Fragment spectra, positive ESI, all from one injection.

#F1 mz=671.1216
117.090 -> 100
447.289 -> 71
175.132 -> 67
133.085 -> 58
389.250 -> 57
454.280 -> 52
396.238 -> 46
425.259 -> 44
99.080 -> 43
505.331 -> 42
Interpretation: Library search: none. Formula: undetermined. It comes off at 9.6 min.

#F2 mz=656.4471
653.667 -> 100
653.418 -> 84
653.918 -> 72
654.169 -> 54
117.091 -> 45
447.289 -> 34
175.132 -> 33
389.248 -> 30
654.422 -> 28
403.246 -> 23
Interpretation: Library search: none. Formula: undetermined. It comes off at 9.6 min.

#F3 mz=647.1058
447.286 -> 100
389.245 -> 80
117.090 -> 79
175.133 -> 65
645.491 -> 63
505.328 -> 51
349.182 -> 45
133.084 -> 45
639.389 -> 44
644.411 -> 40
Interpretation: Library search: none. Formula: undetermined. It comes off at 9.2 min.

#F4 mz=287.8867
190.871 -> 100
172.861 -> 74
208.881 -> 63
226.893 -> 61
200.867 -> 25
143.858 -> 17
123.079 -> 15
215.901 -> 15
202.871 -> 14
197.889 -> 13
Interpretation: Reads as inorganic or metal-containing ion. It comes off at 12.5 min.

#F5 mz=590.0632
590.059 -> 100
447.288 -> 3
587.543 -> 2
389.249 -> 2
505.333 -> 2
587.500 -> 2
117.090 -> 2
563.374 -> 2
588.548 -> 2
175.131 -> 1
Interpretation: Reads as inorganic or metal-containing ion. A better scan would help confirm this. It comes off at 9.8 min.

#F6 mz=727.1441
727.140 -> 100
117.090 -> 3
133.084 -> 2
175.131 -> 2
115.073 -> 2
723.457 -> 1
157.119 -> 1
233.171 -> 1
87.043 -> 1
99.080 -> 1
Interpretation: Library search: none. Formula: undetermined. Low-mass fragments fit 87.043 C4H7O2+. It comes off at 9.6 min.

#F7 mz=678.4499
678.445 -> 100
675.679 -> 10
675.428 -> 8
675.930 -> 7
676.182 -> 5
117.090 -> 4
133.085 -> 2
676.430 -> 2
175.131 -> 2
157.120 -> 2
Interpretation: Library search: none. Formula: undetermined. It comes off at 9.5 min.

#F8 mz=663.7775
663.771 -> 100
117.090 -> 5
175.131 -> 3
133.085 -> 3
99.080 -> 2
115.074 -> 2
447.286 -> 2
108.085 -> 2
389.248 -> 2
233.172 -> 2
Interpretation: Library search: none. Formula: undetermined. It comes off at 9.6 min.

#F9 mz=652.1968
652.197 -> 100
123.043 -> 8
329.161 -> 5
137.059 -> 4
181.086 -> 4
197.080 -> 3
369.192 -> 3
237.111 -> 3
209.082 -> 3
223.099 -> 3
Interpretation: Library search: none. Ranked ion formulas (unconfirmed): C40H30NO8+ (score 0.12, explains 95%). It comes off at 12.1 min.

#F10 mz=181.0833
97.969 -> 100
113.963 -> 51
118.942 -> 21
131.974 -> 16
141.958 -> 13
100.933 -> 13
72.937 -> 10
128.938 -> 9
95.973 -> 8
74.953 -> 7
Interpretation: Reads as inorganic or metal-containing ion. It comes off at 12.5 min.

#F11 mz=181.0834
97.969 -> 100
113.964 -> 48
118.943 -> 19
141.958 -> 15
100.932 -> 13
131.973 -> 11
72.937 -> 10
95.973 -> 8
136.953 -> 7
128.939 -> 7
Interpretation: Reads as inorganic or metal-containing ion. It comes off at 12.5 min.

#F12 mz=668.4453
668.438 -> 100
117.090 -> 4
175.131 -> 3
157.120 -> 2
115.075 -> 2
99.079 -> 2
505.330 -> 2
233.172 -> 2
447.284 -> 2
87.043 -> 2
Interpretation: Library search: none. Formula: undetermined. Low-mass fragments fit 87.043 C4H7O2+. It comes off at 9.8 min.

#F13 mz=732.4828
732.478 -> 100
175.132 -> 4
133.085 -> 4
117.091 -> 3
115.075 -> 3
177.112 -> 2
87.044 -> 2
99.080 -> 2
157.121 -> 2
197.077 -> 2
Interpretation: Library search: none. Formula: undetermined. Low-mass fragments fit 87.044 C4H7O2+. It comes off at 9.2 min.

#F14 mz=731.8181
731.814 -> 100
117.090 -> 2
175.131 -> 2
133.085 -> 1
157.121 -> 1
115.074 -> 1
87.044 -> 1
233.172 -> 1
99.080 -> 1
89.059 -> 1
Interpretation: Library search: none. Formula: undetermined. Low-mass fragments fit 89.059 C4H9O2+, 87.044 C4H7O2+. It comes off at 9.9 min.

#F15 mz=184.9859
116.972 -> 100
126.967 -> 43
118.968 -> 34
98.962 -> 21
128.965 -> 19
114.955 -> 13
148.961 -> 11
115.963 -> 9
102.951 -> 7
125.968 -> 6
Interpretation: Reads as inorganic or metal-containing ion. It comes off at 12.3 min.

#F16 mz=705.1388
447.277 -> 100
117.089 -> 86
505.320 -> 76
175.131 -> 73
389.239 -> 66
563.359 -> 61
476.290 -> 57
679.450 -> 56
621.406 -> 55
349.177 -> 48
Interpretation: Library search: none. Formula: undetermined. It comes off at 9.7 min.

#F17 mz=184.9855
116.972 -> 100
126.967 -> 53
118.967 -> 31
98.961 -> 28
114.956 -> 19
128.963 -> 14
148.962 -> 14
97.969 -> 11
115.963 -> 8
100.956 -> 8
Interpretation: Reads as inorganic or metal-containing ion. It comes off at 12.3 min.

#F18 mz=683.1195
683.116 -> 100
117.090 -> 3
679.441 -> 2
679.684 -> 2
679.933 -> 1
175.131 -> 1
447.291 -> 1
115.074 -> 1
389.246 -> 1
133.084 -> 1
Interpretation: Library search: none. Formula: undetermined. It comes off at 9.8 min.

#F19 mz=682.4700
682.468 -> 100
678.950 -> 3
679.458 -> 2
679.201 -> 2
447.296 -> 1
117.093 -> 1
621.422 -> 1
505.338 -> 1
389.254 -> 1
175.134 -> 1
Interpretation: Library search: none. Formula: undetermined. It comes off at 10.5 min.

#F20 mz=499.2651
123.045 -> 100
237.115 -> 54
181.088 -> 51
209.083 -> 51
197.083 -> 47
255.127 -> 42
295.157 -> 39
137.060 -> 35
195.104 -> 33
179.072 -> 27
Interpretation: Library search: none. Formula: undetermined. Low-mass fragments fit 123.045 C7H7O2+. It comes off at 12.0 min.

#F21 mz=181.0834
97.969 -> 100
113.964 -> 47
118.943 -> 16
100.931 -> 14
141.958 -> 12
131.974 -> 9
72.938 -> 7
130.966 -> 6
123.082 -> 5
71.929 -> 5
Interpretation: Reads as inorganic or metal-containing ion. It comes off at 12.4 min.

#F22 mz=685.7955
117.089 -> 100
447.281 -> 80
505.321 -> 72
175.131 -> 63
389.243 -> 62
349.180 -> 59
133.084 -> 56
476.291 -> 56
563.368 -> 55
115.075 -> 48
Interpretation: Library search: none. Formula: undetermined. It comes off at 9.6 min.

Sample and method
Organism or sample type: Mus musculus
Acquired on: maXis
Preparation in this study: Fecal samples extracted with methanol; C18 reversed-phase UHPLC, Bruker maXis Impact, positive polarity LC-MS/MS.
Sample: material: feces; extract: methanol; method: C18 RP-UHPLC, positive mode, maXis Impact
Title: SEED Mouse Fecal
Keywords: mouse, fecal, SEED
Repository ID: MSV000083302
